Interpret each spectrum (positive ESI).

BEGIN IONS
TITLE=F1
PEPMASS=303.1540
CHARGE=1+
303.1544 999 C13H23N2O6+ precursor
98.0601 615 C5H8NO+
116.0707 371 C5H10NO2+ (C8H13NO4 lost)
99.0441 328 C5H7O2+
71.0495 245 C4H7O+
235.1076 214 C12H15N2O3+ (CH8O3 lost)
188.0918 149 C8H14NO4+ (C5H9NO2 lost)
243.1704 134
250.1073 131 C13H16NO4+ (2 H2O + NH3 lost)
218.0814 128 C12H12NO3+ (CH11NO3 lost)
84.0809 119 C5H10N+
176.0707 113 C10H10NO2+ (C3H13NO4 lost)
257.1129 87 C11H17N2O5+ (C2H6O lost)
72.0811 76 C4H10N+
185.0921 70 C8H13N2O3+ (C5H10O3 lost)
238.1073 63 C12H16NO4+ (CH7NO2 lost)
140.0706 63 C7H10NO2+ (C6H13NO4 lost)
285.1437 63 C13H21N2O5+ (H2O lost)
END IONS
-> [M+H]+ of C13H22N2O6; best candidate, uncertain: Mycosporine glutaminol, COC1=C(NC(CO)CCC(N)=O)CC(O)(CO)CC1=O. Observed at 0.4 min.
Structure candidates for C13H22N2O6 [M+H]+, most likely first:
- Mycosporine glutaminol, COC1=C(NC(CO)CCC(N)=O)CC(O)(CO)CC1=O 0.61
- Mycosporine-ornithine, COC1=C(NCCCC(N)C(=O)O)CC(O)(CO)CC1=O 0.07
- something else 0.32

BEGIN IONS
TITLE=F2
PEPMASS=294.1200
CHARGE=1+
138.0550 999 C7H8NO2+ (C4H12O6 lost)
84.0810 907 C5H10N+
276.1437 575
130.0863 532 C6H12NO2+ (C5H8O6 lost)
86.0966 378 C5H12N+
230.1388 378
276.1077 362 C11H18NO7+ (H2O lost)
126.0550 295 C6H8NO2+ (C5H12O6 lost)
72.0811 259 C4H10N+
258.1335 251
70.0655 249 C4H8N+
168.0657 241 C8H10NO3+ (C3H10O5 lost)
144.0656 229 C6H10NO3+ (C5H10O5 lost)
258.0971 229 C11H16NO6+ (2 H2O lost)
186.0762 217 C8H12NO4+ (C3H8O4 lost)
84.0446 213 C4H6NO+
159.0280 196 C6H7O5+ (C5H13NO3 lost)
85.0287 170 C4H5O2+
END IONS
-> Likely formula C11H19NO8 ([M+H]+, ion C11H20NO8+). Observed at 0.4 min.
Structure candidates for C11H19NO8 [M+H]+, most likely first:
- N-Acetylmuramic acid, CC(=O)NC(C=O)C(OC(C)C(=O)O)C(O)C(O)CO 0.29
- something else 0.71

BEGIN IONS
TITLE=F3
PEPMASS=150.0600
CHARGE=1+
104.0529 999 C4H10NS+ (CH2O2 lost)
56.0500 836 C3H6N+ (C2H6O2S lost)
133.0318 673 C5H9O2S+ (NH3 lost)
61.0111 300 C2H5S+ (C3H7NO2 lost)
102.0550 275 C4H8NO2+ (CH4S lost)
150.0584 117 C5H12NO2S+ precursor
87.0264 100 C4H7S+ (CH5NO2 lost)
74.0603 77 C3H8NO+ (C2H4OS lost)
105.0566 47
74.0239 45 C2H4NO2+ (C3H8S lost)
134.0353 43
57.0533 32
85.0286 25
84.0445 23
59.0734 19
105.0370 16
128.0192 16
103.0584 16
END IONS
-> Likely formula C5H11NO2S ([M+H]+, ion C5H12NO2S+). Observed at 0.4 min.
Structure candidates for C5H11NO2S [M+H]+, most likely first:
- Methionine, CSCCC(N)C(=O)O 0.15
- something else 0.85

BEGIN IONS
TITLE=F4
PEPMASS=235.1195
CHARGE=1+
235.1197 999 C11H15N4O2+ precursor
126.0550 939 C6H8NO2+ (C5H7N3 lost)
138.0550 701 C7H8NO2+ (C4H7N3 lost)
144.0656 573
86.0966 392 C5H12N+ (C6H3N3O2 lost)
84.0446 368 C4H6NO+ (C7H9N3O lost)
186.0762 349
110.0713 279 C5H8N3+ histidine immonium
70.0655 259 C4H8N+ pyrrolinium (proline/pyrrolidine immonium)
204.0870 258
87.0998 219
84.0809 214 C5H10N+ (C6H5N3O2 lost)
190.1439 210
168.0657 207
60.0449 164 C2H6NO+ (C9H9N3O lost)
98.0602 149 C5H8NO+ (C6H7N3O lost)
162.1027 138 C9H12N3+ (C2H3NO2 lost)
96.0445 107 C5H6NO+ (C6H9N3O lost)
END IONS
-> Likely Cyclo(his-pro), O=C1C(Cc2cnc[nH]2)N=C(O)C2CCCN12 (C11H14N4O2, [M+H]+). Observed at 0.4 min.
Structure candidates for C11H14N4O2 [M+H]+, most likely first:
- Cyclo(his-pro), O=C1C(Cc2cnc[nH]2)N=C(O)C2CCCN12 0.76
- something else 0.24

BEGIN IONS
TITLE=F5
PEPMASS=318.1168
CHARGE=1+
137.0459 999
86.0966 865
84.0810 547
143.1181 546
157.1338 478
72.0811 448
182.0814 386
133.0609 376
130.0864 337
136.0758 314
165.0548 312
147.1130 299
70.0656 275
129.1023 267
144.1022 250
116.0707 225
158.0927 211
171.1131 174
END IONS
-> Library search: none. No formula scored well. Low-mass fragments fit 171.1131 C8H15N2O2+, 147.1130 C6H15N2O2+, 144.1022 C7H14NO2+, 143.1181 C7H15N2O+, 137.0459 C5H5N4O+, 136.0758 C8H10NO+, 130.0864 C6H12NO2+, 129.1023 C6H13N2O+, 116.0707 C5H10NO2+, 86.0966 C5H12N+, 84.0810 C5H10N+, 72.0811 C4H10N+, 70.0656 C4H8N+. Commonly read as 136.0758 (tyrosine immonium), 86.0966 (leucine or isoleucine immonium), 84.0810 (lysine or pipecolate immonium), though other structures fit. Observed at 0.4 min.

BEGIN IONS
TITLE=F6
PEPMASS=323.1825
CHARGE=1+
60.0561 999
127.0866 402 C6H11N2O+ (C8H12N4O2 lost)
264.1340 215 C13H18N3O3+ (CH5N3 lost)
58.0656 88 C3H8N+
86.0966 74 C5H12N+
84.0809 74 C5H10N+
238.1550 57 C12H20N3O2+ (C2H3N3O lost)
132.1020 41 C6H14NO2+ (C8H9N5O lost)
219.0765 35
265.1369 33
176.0707 32
72.0811 27
150.0551 24
128.0903 24
70.0655 23
130.0863 21
101.1074 21
84.0445 18
END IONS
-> Tentative composition C14H23N6O3+. Observed at 0.4 min.

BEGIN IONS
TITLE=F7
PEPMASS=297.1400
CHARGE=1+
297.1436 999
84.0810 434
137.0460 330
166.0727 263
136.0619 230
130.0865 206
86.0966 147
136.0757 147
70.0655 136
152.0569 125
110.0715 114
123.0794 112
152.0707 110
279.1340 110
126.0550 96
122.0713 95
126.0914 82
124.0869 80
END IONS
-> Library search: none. No formula scored well. Low-mass fragments fit 152.0707 C8H10NO2+, 136.0619 C5H6N5+, 130.0865 C6H12NO2+, 126.0914 C7H12NO+, 126.0550 C6H8NO2+, 86.0966 C5H12N+, 84.0810 C5H10N+, 70.0655 C4H8N+. Commonly read as 136.0619 (protonated adenine), 86.0966 (leucine or isoleucine immonium), 84.0810 (lysine or pipecolate immonium), though other structures fit. Observed at 0.4 min.

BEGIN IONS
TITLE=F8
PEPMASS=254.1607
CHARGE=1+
195.1129 999 C10H15N2O2+ (CH5N3 lost)
254.1613 980 C11H20N5O2+ precursor
137.0459 606 C5H5N4O+ (C6H15NO lost)
208.0607 329
120.0808 200 C8H10N+ (C3H10N4O2 lost)
118.0652 142 C8H8N+ (C3H12N4O2 lost)
194.1289 139 C10H16N3O+ (CH4N2O lost)
196.1163 132
161.0711 125 C9H9N2O+ (C2H11N3O lost)
207.0767 122
84.0810 119 C5H10N+ (C6H10N4O2 lost)
136.0758 84 C8H10NO+ (C3H10N4O lost)
172.0394 81
182.0813 71
167.1181 64 C9H15N2O+ (C2H5N3O lost)
70.0655 59 C4H8N+ (C7H12N4O2 lost)
237.1369 55
130.0863 51 C6H12NO2+ (C5H8N4 lost)
END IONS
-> [M+H]+ of C11H19N5O2; a weak lead is Verpacamide A, NC(N)=NCCCC1NC(=O)C2CCCN2C1=O or something close to it. Observed at 0.4 min.
Structure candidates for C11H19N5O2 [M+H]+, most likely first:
- Verpacamide A, NC(N)=NCCCC1NC(=O)C2CCCN2C1=O 0.42
- something else 0.58

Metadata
Source: Mus musculus
Acquired on: Q Exactive
Preparation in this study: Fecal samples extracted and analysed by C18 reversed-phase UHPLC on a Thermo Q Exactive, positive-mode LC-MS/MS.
Run details: material: feces; latitude and longitude as deposited: 42.06 N, 87.67 W; time: day 4 of sleep disruption; treatment: sleep disruption; strain: C57BL/6N; medium: regular chow diet; method: C18 RP UHPLC, Q Exactive, positive mode
Title: ONR MouseStudy
Keywords: Sleep Disruption
